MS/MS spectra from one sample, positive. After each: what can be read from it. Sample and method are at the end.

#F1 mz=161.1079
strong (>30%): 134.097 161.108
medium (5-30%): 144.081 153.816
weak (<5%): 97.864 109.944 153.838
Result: C10H13N2+; most likely C10H12N2 as [M+H]+. No structure assigned. Confidence 0.79. CE 20.
Ranked candidates for C10H12N2 [M+H]+: 13% Anatabine, C1=CCC(c2cccnc2)NC1; 4% CC1=CC2=CC(C=C1C)N=CN2; 3% 2-amino-4,5,6,7-tetrahydro-3H-indene-1-carbonitrile, N#CC1=C(N)CC2=C1CCCC2; 80% none of these

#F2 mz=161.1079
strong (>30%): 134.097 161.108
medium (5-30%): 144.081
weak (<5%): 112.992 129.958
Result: C10H13N2+; most likely C10H12N2 as [M+H]+. No structure assigned. This scan alone may not settle the call. Confidence 0.78. CE 20.

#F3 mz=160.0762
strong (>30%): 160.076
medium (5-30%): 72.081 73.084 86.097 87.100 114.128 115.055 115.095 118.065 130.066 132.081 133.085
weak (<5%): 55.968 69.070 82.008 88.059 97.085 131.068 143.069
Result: C10H10NO+; most likely C10H9NO as [M+H]+. No structure assigned. CE 50.

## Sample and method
Sample origin: Bacteroides uniformis
Instrument: Thermo Orbitrap Exploris 480
This injection: medium: tryptic soy broth; material: culture supernatant; strain: strain G6; sample source: Human gut bacteria; chromatography: Reversed phase; CORTECS UPLC T3 (50 x 2.1mm, 1.6um); condition: MECFS
Dataset: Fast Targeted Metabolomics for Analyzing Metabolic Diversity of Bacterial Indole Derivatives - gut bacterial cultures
